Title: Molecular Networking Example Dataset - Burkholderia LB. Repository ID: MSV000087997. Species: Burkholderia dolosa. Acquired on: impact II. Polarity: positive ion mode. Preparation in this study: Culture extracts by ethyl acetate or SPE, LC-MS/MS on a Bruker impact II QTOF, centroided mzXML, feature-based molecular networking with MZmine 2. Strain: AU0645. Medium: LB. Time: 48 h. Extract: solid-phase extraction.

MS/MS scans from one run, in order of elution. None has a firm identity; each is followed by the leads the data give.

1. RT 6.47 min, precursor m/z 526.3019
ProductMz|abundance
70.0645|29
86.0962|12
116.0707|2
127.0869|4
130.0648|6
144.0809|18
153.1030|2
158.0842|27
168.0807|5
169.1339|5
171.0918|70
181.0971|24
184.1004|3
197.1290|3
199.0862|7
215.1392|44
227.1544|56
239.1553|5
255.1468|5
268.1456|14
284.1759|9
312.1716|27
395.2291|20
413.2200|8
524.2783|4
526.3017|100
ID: Fragment formulas: 227.1544 C15H19N2+, 215.1392 C10H19N2O3+, 171.0918 C11H11N2+. Ion formula probably C28H40N5O5+. (p = 0.66).
Structure candidates for C28H39N5O5 [M+H]+, most likely first: CC(C)CC1NC(C(=O)NCC(=O)N2CCCC2C(=O)NC(C(=O)O)C(C)C)Cc2c[nH]c3cccc1c23 (in silico): 0.11; something else: 0.89

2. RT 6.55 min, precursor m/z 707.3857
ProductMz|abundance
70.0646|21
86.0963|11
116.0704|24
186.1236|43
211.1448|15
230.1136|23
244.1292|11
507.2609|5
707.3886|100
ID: Small ions: 116.0704 C5H10NO2+, 86.0963 C5H12N+, 70.0646 C4H8N+. No formula scored well. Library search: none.

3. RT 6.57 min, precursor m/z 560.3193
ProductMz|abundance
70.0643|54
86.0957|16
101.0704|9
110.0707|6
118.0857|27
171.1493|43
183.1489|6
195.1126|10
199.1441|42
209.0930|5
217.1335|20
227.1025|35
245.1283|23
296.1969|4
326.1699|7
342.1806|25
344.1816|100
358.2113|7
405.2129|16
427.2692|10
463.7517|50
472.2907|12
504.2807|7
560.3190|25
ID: Small ions: 118.0857 C5H12NO2+, 86.0957 C5H12N+, 70.0643 C4H8N+. No formula scored well. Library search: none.

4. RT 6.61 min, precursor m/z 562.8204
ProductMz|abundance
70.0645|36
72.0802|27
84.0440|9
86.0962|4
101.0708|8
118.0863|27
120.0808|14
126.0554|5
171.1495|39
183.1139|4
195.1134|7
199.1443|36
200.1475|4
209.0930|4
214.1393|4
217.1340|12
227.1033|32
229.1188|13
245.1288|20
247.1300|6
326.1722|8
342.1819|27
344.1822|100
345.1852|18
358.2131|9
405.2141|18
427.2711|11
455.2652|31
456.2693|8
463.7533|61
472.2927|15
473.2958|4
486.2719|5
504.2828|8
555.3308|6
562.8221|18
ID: Small ions: 118.0863 C5H12NO2+, 72.0802 C4H10N+, 70.0645 C4H8N+. No formula scored well. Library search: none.

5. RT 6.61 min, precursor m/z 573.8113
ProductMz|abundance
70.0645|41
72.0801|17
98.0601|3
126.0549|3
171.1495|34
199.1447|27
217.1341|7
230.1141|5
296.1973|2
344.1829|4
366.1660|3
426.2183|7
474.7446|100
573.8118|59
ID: Small ions: 72.0801 C4H10N+, 70.0645 C4H8N+. No formula scored well. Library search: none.

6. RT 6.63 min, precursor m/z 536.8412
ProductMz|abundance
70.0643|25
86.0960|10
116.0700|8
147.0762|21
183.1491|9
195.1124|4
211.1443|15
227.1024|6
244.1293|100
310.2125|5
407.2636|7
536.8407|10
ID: Small ions: 116.0700 C5H10NO2+, 86.0960 C5H12N+, 70.0643 C4H8N+. No formula scored well. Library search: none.

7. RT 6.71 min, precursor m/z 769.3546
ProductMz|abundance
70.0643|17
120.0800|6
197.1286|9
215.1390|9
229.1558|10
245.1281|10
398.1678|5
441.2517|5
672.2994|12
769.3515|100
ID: Likely formula C39H50N6O9 ([M+Na]+, ion C39H50N6NaO9+). Another ion of the same compound would help confirm this. (p = 0.76)

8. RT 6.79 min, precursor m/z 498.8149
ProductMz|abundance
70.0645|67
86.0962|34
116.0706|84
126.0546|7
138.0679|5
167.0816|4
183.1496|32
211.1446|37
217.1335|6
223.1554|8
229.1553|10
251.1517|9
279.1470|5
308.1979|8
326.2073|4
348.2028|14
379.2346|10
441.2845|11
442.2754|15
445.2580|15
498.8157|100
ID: Small ions: 116.0706 C5H10NO2+, 86.0962 C5H12N+, 70.0645 C4H8N+. No formula scored well. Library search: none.
